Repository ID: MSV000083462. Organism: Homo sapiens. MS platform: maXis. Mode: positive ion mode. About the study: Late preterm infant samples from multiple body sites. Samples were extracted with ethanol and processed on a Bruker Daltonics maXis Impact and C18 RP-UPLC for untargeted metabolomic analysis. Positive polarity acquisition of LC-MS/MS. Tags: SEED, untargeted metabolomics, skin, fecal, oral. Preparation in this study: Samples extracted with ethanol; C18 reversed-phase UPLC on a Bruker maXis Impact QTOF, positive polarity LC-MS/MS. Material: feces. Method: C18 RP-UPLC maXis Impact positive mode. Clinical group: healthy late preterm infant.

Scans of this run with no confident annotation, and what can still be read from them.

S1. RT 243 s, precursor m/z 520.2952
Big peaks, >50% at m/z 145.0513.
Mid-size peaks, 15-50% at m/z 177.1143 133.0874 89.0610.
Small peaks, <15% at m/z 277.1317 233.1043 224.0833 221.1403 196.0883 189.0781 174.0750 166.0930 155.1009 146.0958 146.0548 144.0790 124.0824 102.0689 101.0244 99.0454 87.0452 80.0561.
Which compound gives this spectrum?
Ion formula probably C21H46NO13+. The call may need more than this one scan.
Peaks:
  233.1043: C10H17O6+
  221.1403: C10H21O5+
  189.0781: C8H13O5+
  177.1143: C8H17O4+
  145.0513: C6H9O4+
  133.0874: C6H13O3+
  101.0244: C4H5O3+
  99.0454: C5H7O2+
  89.0610: C4H9O2+
  87.0452: C4H7O2+

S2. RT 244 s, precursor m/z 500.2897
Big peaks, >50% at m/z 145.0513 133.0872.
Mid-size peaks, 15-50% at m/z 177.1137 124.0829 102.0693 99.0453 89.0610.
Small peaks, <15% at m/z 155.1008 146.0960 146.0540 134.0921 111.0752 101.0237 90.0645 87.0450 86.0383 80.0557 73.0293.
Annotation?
Low-mass fragments fit 89.0610 C4H9O2+, 87.0450 C4H7O2+, 73.0293 C3H5O2+.

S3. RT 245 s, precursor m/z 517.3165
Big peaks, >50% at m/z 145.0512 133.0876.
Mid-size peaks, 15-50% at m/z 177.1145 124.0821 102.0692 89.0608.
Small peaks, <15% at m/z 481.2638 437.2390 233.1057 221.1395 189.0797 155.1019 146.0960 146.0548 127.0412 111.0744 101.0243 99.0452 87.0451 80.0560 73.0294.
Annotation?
Low-mass fragments fit 89.0608 C4H9O2+, 87.0451 C4H7O2+, 73.0294 C3H5O2+.

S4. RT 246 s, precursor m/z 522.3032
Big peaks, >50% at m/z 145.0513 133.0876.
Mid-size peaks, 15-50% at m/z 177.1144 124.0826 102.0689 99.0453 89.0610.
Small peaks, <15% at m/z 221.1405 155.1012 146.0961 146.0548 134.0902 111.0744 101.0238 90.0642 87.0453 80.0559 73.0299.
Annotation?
Low-mass fragments fit 89.0610 C4H9O2+, 87.0453 C4H7O2+, 73.0299 C3H5O2+.

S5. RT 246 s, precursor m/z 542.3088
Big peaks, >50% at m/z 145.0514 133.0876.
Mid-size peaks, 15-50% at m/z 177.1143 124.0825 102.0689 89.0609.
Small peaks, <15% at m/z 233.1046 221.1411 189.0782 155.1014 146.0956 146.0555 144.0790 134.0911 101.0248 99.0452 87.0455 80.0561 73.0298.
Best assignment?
Low-mass fragments fit 89.0609 C4H9O2+, 87.0455 C4H7O2+, 73.0298 C3H5O2+.

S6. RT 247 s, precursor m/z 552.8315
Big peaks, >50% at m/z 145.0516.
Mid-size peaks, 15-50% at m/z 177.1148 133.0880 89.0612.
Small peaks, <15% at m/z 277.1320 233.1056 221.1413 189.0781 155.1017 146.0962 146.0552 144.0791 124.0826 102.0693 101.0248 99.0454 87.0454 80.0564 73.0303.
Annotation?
Low-mass fragments fit 89.0612 C4H9O2+, 87.0454 C4H7O2+.

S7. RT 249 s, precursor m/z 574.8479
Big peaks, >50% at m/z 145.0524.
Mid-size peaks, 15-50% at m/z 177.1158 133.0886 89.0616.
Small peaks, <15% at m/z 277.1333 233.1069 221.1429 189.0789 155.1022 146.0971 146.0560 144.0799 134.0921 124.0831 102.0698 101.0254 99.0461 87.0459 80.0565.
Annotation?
Low-mass fragments fit 99.0461 C5H7O2+, 89.0616 C4H9O2+.

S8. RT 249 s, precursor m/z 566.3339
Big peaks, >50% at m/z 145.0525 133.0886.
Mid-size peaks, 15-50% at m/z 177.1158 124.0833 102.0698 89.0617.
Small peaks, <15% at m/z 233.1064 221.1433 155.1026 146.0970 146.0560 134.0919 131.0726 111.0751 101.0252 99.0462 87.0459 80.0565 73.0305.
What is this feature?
Low-mass fragments fit 99.0462 C5H7O2+, 89.0617 C4H9O2+, 87.0459 C4H7O2+, 73.0305 C3H5O2+.
